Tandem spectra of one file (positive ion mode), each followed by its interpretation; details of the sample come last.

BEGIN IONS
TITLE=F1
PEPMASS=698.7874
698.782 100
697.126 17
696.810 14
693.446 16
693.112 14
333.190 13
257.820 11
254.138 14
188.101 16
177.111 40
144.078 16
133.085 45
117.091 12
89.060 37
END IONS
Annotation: By mass alone: 117.091 C6H13O2+, 89.060 C4H9O2+. Possible markers: 89.060 (polyethylene glycol unit). RT 7.7 min.

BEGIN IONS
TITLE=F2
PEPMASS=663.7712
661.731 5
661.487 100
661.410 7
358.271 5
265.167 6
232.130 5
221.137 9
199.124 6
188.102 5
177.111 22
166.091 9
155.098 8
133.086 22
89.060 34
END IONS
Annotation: By mass alone: 133.086 C6H13O3+, 89.060 C4H9O2+. Possible markers: 133.086 (polyethylene glycol unit), 89.060 (polyethylene glycol unit). RT 7.7 min.

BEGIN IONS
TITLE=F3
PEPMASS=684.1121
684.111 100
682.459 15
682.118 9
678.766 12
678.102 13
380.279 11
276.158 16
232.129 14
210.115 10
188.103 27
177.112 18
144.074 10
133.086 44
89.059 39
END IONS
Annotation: By mass alone: 133.086 C6H13O3+, 89.059 C4H9O2+. Possible markers: 133.086 (polyethylene glycol unit), 89.059 (polyethylene glycol unit). RT 7.7 min.

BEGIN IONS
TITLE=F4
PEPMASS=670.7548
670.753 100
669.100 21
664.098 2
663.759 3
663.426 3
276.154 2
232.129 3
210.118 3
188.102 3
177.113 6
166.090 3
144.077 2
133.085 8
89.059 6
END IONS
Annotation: By mass alone: 89.059 C4H9O2+. Possible markers: 89.059 (polyethylene glycol unit). RT 7.7 min.

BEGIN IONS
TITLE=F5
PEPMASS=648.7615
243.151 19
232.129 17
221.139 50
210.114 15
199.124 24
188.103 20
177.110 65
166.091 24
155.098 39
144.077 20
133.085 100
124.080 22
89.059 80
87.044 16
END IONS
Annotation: By mass alone: 89.059 C4H9O2+, 87.044 C4H7O2+. Possible markers: 89.059 (polyethylene glycol unit). RT 7.7 min.

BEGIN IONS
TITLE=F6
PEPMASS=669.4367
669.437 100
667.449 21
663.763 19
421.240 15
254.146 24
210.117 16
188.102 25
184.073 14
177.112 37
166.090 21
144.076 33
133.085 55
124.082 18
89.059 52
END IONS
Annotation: By mass alone: 144.076 C5H10N3O2+, 133.085 C6H13O3+. Possible markers: 133.085 (polyethylene glycol unit). RT 7.7 min.

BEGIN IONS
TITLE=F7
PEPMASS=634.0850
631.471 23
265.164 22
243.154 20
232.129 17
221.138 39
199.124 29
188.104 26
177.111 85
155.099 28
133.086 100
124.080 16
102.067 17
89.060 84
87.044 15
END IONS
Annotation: By mass alone: 133.086 C6H13O3+, 89.060 C4H9O2+, 87.044 C4H7O2+. Possible markers: 133.086 (polyethylene glycol unit), 89.060 (polyethylene glycol unit). RT 7.7 min.

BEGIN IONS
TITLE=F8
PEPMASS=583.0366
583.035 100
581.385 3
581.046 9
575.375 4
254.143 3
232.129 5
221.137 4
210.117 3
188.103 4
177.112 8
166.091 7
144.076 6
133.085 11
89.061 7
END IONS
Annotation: By mass alone: 144.076 C5H10N3O2+. RT 7.8 min.

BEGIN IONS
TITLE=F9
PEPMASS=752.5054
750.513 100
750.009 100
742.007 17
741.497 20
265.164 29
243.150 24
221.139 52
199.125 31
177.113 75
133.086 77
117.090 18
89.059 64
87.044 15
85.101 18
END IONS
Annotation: By mass alone: 133.086 C6H13O3+, 89.059 C4H9O2+, 87.044 C4H7O2+, 85.101 C6H13+. Possible markers: 133.086 (polyethylene glycol unit), 89.059 (polyethylene glycol unit). RT 7.9 min.

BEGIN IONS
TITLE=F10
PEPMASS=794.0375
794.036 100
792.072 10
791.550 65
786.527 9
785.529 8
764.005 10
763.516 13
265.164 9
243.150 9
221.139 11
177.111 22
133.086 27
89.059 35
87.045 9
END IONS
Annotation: By mass alone: 133.086 C6H13O3+, 89.059 C4H9O2+, 87.045 C4H7O2+. Possible markers: 133.086 (polyethylene glycol unit), 89.059 (polyethylene glycol unit). RT 7.9 min.

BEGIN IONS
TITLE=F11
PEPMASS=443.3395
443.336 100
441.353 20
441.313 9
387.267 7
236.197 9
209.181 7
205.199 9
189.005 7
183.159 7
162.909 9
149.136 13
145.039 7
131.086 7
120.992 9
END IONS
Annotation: By mass alone: 131.086 C10H11+. RT 8.7 min.

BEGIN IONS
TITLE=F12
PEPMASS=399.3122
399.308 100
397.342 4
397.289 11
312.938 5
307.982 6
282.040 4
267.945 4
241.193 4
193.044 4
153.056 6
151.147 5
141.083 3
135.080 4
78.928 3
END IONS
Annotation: By mass alone: 151.147 C11H19+, 135.080 C9H11O+. RT 9.2 min.

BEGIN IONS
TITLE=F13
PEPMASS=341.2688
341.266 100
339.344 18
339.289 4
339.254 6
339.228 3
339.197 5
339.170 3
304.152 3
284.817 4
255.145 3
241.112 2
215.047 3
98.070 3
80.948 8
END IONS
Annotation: No confident match or formula. RT 9.4 min.
